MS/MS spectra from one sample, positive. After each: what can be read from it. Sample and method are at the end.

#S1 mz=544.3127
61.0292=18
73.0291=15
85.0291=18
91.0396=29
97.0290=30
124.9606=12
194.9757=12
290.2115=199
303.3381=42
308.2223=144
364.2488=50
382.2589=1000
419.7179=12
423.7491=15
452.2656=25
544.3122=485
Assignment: Ion formula probably C27H46NO10+. (p = 0.68). Retention time: 7.2 min.
Peaks: m/z 544.3122 C27H46NO10+ (precursor) | m/z 382.2589 C21H36NO5+ | m/z 364.2488 C21H34NO4+ | m/z 308.2223 C18H30NO3+ | m/z 290.2115 C18H28NO2+

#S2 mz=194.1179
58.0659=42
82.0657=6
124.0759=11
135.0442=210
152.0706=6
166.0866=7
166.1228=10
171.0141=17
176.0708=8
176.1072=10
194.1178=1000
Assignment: [M]+ of C11H16NO2; a weak lead is (4-carboxyphenyl)methyl-trimethylazanium, C[N+](C)(C)Cc1ccc(C(=O)O)cc1 or something close to it. (p = 0.52). Retention time: 7.3 min.
Chance of each structure for C11H16NO2 [M]+: 0.34 (4-carboxyphenyl)methyl-trimethylazanium, C[N+](C)(C)Cc1ccc(C(=O)O)cc1 | 0.06 (3-carboxyphenyl)methyl-trimethylazanium, C[N+](C)(C)Cc1cccc(C(=O)O)c1 | 0.60 none of these
Peaks: m/z 194.1178 C11H16NO2+ (precursor) | m/z 176.1072 C11H14NO+ loss of H2O | m/z 166.1228 C10H16NO+ loss of CO | m/z 135.0442 C8H7O2+ loss of C3H9N | m/z 124.0759 C7H10NO+ loss of C4H6O | m/z 58.0659 C3H8N+

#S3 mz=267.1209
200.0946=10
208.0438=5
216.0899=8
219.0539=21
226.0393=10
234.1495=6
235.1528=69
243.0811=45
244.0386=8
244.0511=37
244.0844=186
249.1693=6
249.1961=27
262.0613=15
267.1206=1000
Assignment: Ion formula C12H20NaO5+; adduct and structure open. Another ion of the same compound would help confirm this. Retention time: 7.3 min.

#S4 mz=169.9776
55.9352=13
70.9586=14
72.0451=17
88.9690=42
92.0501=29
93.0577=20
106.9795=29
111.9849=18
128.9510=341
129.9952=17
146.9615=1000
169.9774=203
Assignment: Reads as inorganic or metal-containing ion. (p = 0.80). Retention time: 7.3 min.

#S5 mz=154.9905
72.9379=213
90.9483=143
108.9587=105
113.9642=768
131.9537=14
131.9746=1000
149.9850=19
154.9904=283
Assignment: Reads as inorganic or metal-containing ion. (p = 0.80). Retention time: 7.3 min.

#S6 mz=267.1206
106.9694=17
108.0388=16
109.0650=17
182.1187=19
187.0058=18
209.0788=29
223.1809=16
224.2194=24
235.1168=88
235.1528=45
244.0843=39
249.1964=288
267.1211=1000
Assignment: Ion formula C12H20NaO5+; adduct and structure open. Another ion of the same compound would help confirm this. Retention time: 7.4 min.

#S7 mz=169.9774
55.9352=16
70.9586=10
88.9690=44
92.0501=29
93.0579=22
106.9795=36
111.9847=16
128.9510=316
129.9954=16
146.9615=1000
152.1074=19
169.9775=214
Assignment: Reads as inorganic or metal-containing ion. (p = 0.80). Retention time: 7.4 min.

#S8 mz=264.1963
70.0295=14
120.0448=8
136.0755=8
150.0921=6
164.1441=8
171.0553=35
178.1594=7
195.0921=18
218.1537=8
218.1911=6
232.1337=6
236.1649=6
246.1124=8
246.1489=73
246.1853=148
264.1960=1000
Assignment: Ion C16H26NO2+, likely [M+H]+ of C16H25NO2; structure open. (p = 0.83). Retention time: 7.4 min.
Chance of each structure for C16H25NO2 [M+H]+: 0.04 CC1CC2CC3OC24C(O)CCN2CCCC3C24C1 | 0.04 CC1CCC2(O)N3CCCC4C(=O)CC1C42CCC3 | 0.04 Fawcettimine, CC1CC2CC(=O)C3CCCN4CCCC23C4(O)C1 | 0.03 Lycodoline, CC1CC2CC(=O)C3CCCN4CCCC2(O)C34C1 | 0.85 none of these
Peaks: m/z 264.1960 C16H26NO2+ (precursor) | m/z 246.1853 C16H24NO+ loss of H2O | m/z 236.1649 C14H22NO2+ loss of C2H4 | m/z 218.1537 C14H20NO+ loss of C2H6O | m/z 178.1594 C12H20N+ loss of C4H6O2 | m/z 164.1441 C11H18N+ | m/z 150.0921 C9H12NO+ | m/z 136.0755 C8H10NO+ | m/z 120.0448 C7H6NO+ | m/z 70.0295 C3H4NO+

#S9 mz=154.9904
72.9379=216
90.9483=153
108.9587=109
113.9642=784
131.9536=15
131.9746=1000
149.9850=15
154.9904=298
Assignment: Reads as inorganic or metal-containing ion. (p = 0.80). Retention time: 7.4 min.

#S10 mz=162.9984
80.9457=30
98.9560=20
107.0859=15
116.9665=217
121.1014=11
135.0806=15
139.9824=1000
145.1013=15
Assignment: Reads as inorganic or metal-containing ion. (p = 0.80). Retention time: 7.4 min.

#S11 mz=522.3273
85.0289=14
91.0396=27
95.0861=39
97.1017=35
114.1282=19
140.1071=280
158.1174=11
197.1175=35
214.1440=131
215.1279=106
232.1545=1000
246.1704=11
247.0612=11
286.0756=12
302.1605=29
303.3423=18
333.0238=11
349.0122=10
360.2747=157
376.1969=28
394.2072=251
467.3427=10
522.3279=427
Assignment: Ion C25H48NO10+, likely [M+H]+ of C25H47NO10; structure open. Likely class: Fatty Acyls. (p = 0.86). Retention time: 7.6 min.
Peaks: m/z 522.3279 C25H48NO10+ (precursor) | m/z 394.2072 C17H32NO9+ | m/z 360.2747 C19H38NO5+ | m/z 232.1545 C11H22NO4+ | m/z 215.1279 C11H19O4+ | m/z 214.1440 C11H20NO3+ | m/z 140.1071 C8H14NO+

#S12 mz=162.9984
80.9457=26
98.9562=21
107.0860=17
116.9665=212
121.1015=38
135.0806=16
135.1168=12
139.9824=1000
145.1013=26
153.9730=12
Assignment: Reads as inorganic or metal-containing ion. (p = 0.80). Retention time: 7.7 min.

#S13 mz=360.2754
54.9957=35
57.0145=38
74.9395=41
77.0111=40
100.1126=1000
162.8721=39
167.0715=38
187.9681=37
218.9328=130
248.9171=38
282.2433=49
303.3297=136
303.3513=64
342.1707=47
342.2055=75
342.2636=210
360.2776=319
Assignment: Ion C19H38NO5+, likely [M+H]+ of C19H37NO5; structure open. A better scan would help confirm this. (p = 0.74). Retention time: 7.7 min.
Peaks: m/z 360.2776 C19H38NO5+ (precursor) | m/z 282.2433 C17H32NO2+ loss of C2H6O3 | m/z 100.1126 C6H14N+

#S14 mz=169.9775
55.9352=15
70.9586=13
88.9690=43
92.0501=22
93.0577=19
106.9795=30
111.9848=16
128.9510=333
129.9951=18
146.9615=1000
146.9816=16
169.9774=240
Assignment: Reads as inorganic or metal-containing ion. (p = 0.80). Retention time: 7.7 min.

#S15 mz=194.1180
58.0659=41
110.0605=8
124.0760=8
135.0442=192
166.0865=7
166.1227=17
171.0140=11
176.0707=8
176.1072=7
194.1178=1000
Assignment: [M]+ of C11H16NO2; a weak lead is (4-carboxyphenyl)methyl-trimethylazanium, C[N+](C)(C)Cc1ccc(C(=O)O)cc1 or something close to it. (p = 0.52). Retention time: 7.8 min.
Chance of each structure for C11H16NO2 [M]+: 0.34 (4-carboxyphenyl)methyl-trimethylazanium, C[N+](C)(C)Cc1ccc(C(=O)O)cc1 | 0.06 (3-carboxyphenyl)methyl-trimethylazanium, C[N+](C)(C)Cc1cccc(C(=O)O)c1 | 0.60 none of these
Peaks: m/z 194.1178 C11H16NO2+ (precursor) | m/z 166.1227 C10H16NO+ loss of CO | m/z 135.0442 C8H7O2+ loss of C3H9N | m/z 124.0760 C7H10NO+ loss of C4H6O | m/z 110.0605 C6H8NO+ loss of C5H8O | m/z 58.0659 C3H8N+

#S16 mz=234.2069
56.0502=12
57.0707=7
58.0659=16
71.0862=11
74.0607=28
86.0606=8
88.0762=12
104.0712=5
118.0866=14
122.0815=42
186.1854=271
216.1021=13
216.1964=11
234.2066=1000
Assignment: Tentatively N,N-bis(2-hydroxyethyl)octan-1-amine oxide, CCCCCCCC[N+]([O-])(CCO)CCO (C12H27NO3, [M+H]+). Likely class: Organonitrogen compounds. (p = 0.53). Retention time: 7.8 min.
Chance of each structure for C12H27NO3 [M+H]+: 0.53 N,N-bis(2-hydroxyethyl)octan-1-amine oxide, CCCCCCCC[N+]([O-])(CCO)CCO | 0.03 CCCCC(CC)C[N+]([O-])(CCO)CCO (in silico) | 0.44 none of these
Peaks: m/z 234.2066 C12H28NO3+ (precursor) | m/z 216.1964 C12H26NO2+ loss of H2O | m/z 186.1854 C11H24NO+ loss of CH4O2 | m/z 122.0815 C4H12NO3+ | m/z 118.0866 C5H12NO2+ | m/z 88.0762 C4H10NO+ | m/z 74.0607 C3H8NO+ | m/z 58.0659 C3H8N+ | m/z 56.0502 C3H6N+

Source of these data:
Listed for the study as a whole: Synechococcus, environmental samples
Mass spectrometer: Orbitrap QExactive HF
Preparation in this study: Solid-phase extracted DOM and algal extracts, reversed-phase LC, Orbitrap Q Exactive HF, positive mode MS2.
Material: algal extract
Title: DOM Interlab-LCMS 2021 - lab15
Accession: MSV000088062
